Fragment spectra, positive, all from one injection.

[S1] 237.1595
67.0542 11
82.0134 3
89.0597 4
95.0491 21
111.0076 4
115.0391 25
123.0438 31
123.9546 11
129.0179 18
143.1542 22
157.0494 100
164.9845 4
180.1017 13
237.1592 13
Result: Ion formula probably C13H21N2O2+. Some main peaks are unassigned, so the spectrum may be mixed. It comes off at 175 s.

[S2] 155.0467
72.9370 13
98.9840 100 H4O4P+ (loss of C4H8)
109.1009 2
113.9635 28
127.0153 6 C2H8O4P+ (loss of C2H4)
Result: Likely Diethyl hydrogen phosphate, CCOP(=O)(O)OCC or a close isomer (C4H11O4P, [M+H]+). Likely class: Organic phosphoric acids and derivatives. It comes off at 176 s.
Structure candidates for C4H11O4P [M+H]+, most likely first: 0.45 Diethyl hydrogen phosphate, CCOP(=O)(O)OCC | 0.55 none of these

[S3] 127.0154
67.0542 4
67.9349 4
79.0541 5
81.0699 18
83.0852 8
84.9595 2
85.9454 2
98.9842 100 H4O4P+ (loss of C2H4)
109.0285 2
109.0651 5
109.1012 8
Result: [M+H]+ of C2H7O4P; best candidate, uncertain: Ethyl dihydrogen phosphate, CCOP(=O)(O)O. Likely class: Organic phosphoric acids and derivatives. It comes off at 176 s.
Structure candidates for C2H7O4P [M+H]+, most likely first: 0.52 Ethyl dihydrogen phosphate, CCOP(=O)(O)O | 0.48 none of these

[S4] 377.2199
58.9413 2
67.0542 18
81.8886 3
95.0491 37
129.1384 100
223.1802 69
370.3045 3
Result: Fragments with one fitting formula: 129.1384 C7H17N2+, 95.0491 C6H7O+, 67.0542 C5H7+. Tentative formulas, best first: C17H34N2O5P+ (score 0.16, explains 86%). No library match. It comes off at 181 s.

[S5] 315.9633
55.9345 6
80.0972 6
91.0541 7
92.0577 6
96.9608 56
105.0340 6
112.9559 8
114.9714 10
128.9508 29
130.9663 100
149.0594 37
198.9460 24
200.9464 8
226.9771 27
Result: Reads as inorganic or metal-containing ion. It comes off at 181 s.

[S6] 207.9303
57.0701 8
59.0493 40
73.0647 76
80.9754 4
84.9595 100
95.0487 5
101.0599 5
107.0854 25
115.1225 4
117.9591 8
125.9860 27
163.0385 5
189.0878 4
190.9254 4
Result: Formula: undetermined. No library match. It comes off at 182 s.

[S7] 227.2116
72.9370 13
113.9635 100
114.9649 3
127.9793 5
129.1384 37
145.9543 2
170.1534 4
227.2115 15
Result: C13H27N2O+; most likely C13H26N2O as [M+H]+. No structure assigned. Some main peaks are unassigned, so the spectrum may be mixed. It comes off at 184 s.

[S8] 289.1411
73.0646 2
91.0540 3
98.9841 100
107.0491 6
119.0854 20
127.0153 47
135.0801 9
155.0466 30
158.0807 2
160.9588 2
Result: Fragments with one fitting formula: 135.0801 C9H11O+, 119.0854 C9H11+, 107.0491 C7H7O+. Tentative formulas, best first: C15H22NaO4+ (score 0.11, explains 87%). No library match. It comes off at 185 s.

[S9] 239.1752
59.0491 26 C3H7O+ (loss of C10H16N2O)
67.0543 9 C5H7+ (loss of C8H16N2O2)
83.0489 9 C5H7O+ (loss of C8H16N2O)
95.0489 20 C6H7O+ (loss of C7H16N2O)
105.0334 100 C7H5O+ (loss of C6H18N2O)
108.9614 8
125.9534 20
126.9719 22
129.1385 8 C7H17N2+ (loss of C6H6O2)
130.9787 9
157.0498 16
163.0751 77
192.1389 19 C12H18NO+ (loss of CH5NO)
239.1753 9 precursor
Result: Ion formula probably C13H23N2O2+. It comes off at 186 s.

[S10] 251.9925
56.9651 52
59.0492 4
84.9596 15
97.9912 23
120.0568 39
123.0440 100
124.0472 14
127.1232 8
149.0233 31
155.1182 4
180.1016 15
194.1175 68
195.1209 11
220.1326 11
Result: Formula: undetermined. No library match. It comes off at 188 s.

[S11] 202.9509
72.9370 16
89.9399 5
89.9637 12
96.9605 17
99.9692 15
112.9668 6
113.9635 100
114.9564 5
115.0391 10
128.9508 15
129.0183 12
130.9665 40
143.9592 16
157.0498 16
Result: Reads as inorganic or metal-containing ion. It comes off at 189 s.

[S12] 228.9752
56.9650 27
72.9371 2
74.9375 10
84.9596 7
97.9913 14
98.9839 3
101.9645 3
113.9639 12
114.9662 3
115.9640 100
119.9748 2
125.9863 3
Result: Reads as inorganic or metal-containing ion. It comes off at 191 s.

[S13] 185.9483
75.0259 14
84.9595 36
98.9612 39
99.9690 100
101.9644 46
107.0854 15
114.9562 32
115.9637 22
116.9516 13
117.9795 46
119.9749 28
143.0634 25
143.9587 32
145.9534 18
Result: Reads as inorganic or metal-containing ion. It comes off at 196 s.

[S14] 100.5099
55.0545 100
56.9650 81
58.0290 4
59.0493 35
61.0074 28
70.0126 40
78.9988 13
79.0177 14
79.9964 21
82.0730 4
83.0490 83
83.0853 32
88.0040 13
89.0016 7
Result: Formula: undetermined. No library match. It comes off at 196 s.

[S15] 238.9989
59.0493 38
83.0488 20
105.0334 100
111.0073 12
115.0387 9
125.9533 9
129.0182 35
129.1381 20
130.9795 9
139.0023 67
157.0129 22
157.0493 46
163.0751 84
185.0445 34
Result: Fragments with one fitting formula: 111.0073 C5H3O3+, 59.0493 C3H7O+. Formula: undetermined. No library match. It comes off at 197 s.

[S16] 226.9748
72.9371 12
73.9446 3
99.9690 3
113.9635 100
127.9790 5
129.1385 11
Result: Reads as inorganic or metal-containing ion. It comes off at 197 s.

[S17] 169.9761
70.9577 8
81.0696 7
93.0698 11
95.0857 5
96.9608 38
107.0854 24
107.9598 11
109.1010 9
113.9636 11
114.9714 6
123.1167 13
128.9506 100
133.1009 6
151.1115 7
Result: Probably not a sample metabolite as such: iron adduct ion, FeC4H6N2O2+. It comes off at 198 s.

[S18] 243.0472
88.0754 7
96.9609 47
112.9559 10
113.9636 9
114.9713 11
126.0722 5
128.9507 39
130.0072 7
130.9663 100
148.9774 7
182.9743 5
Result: Composition C8H12NaO7+; not identified further. Another ion of the same compound would help confirm this. Some main peaks are unassigned, so the spectrum may be mixed. It comes off at 198 s.

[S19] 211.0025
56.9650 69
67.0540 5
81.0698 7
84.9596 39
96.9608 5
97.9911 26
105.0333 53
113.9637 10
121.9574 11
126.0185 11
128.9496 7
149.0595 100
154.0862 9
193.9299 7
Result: Formula: undetermined. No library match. It comes off at 199 s.

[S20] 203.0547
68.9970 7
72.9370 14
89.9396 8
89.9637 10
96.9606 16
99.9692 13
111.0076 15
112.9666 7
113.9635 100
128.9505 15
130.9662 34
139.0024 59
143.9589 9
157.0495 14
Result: C8H11O6+; most likely C8H10O6 as [M+H]+. No structure assigned. Some main peaks are unassigned, so the spectrum may be mixed. It comes off at 203 s.

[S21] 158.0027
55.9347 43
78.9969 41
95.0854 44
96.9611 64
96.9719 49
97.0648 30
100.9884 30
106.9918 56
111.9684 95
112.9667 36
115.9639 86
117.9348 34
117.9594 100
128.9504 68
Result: Reads as inorganic or metal-containing ion. It comes off at 207 s.

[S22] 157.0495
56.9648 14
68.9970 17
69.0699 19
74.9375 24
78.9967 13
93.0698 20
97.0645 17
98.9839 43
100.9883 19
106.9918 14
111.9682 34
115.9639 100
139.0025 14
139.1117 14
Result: Composition C7H9O4+; not identified further. Another ion of the same compound would help confirm this. Some main peaks are unassigned, so the spectrum may be mixed. It comes off at 207 s.

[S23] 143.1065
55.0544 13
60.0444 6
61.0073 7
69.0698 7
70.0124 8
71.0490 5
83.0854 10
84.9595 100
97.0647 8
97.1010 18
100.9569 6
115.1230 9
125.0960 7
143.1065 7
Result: C8H15O2+; most likely C8H14O2 as [M+H]+. No structure assigned. Some main peaks are unassigned, so the spectrum may be mixed. It comes off at 208 s.

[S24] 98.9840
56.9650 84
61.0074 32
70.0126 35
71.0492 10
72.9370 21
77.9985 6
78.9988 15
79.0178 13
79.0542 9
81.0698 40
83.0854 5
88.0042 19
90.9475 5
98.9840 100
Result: Formula: undetermined. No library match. It comes off at 210 s.

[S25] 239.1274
59.0492 20 C3H7O+ (loss of C10H12O3)
105.0334 100 C7H5O+ (loss of C6H14O3)
111.0073 15 C5H3O3+ (loss of C8H16O)
115.0389 8 C5H7O3+ (loss of C8H12O)
125.9535 9
126.9718 21
129.0182 28 C5H5O4+ (loss of C8H14)
129.1384 9
139.0026 70
157.0133 19
157.0496 51 C7H9O4+ (loss of C6H10)
158.0533 9
163.0751 68 C10H11O2+ (loss of C3H8O2)
185.0440 29
Result: C13H19O4+; most likely C13H18O4 as [M+H]+. No structure assigned. Likely class: Benzene and substituted derivatives. It comes off at 211 s.
Structure candidates for C13H18O4 [M+H]+, most likely first: 0.16 1-(2-hydroxypropoxy)propan-2-yl benzoate, CC(O)COCC(C)OC(=O)c1ccccc1 | 0.03 2-(2-hydroxypropoxy)propyl benzoate, CC(O)COC(C)COC(=O)c1ccccc1 | 0.03 1-(1-hydroxypropan-2-yloxy)propan-2-yl benzoate, CC(CO)OCC(C)OC(=O)c1ccccc1 | 0.78 none of these

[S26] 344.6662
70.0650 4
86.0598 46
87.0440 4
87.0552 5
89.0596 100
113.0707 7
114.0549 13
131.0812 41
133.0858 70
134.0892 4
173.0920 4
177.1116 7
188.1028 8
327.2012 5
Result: Fragments with one fitting formula: 133.0858 C6H13O3+, 131.0812 C5H11N2O2+, 114.0549 C5H8NO2+, 113.0707 C5H9N2O+, 89.0596 C4H9O2+, 86.0598 C4H8NO+. Often a marker: 133.0858 (polyethylene glycol unit), 89.0596 (polyethylene glycol unit); isomers are possible. Formula: undetermined. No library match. It comes off at 219 s.

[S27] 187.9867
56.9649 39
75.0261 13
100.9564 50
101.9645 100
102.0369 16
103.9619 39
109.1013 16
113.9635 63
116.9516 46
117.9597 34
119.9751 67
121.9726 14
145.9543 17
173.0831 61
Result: Reads as inorganic or metal-containing ion. It comes off at 220 s.

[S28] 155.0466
67.0542 5
72.9370 24
81.0697 4
93.0698 2
95.0855 6
98.9840 100 H4O4P+ (loss of C4H8)
109.1010 8
113.9635 52
127.0154 7 C2H8O4P+ (loss of C2H4)
127.9791 3
137.0957 2
Result: Likely Diethyl hydrogen phosphate, CCOP(=O)(O)OCC or a close isomer (C4H11O4P, [M+H]+). Likely class: Organic phosphoric acids and derivatives. It comes off at 222 s.
Structure candidates for C4H11O4P [M+H]+, most likely first: 0.45 Diethyl hydrogen phosphate, CCOP(=O)(O)OCC | 0.55 none of these

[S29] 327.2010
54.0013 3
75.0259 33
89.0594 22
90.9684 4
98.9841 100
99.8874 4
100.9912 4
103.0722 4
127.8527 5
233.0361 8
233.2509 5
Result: Composition C14H31O8+; not identified further. Some main peaks are unassigned, so the spectrum may be mixed. It comes off at 226 s.

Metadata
Organisms in the study include: Aspergillaceae sp., Meruliaceae sp.
MS platform: Q Exactive Plus
Study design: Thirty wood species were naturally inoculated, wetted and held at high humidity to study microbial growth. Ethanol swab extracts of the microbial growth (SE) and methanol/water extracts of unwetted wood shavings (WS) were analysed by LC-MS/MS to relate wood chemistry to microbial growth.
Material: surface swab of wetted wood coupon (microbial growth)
Extract: ethanol swab extract
Method: reverse phase LC-MS/MS, Q Exactive Plus
Title: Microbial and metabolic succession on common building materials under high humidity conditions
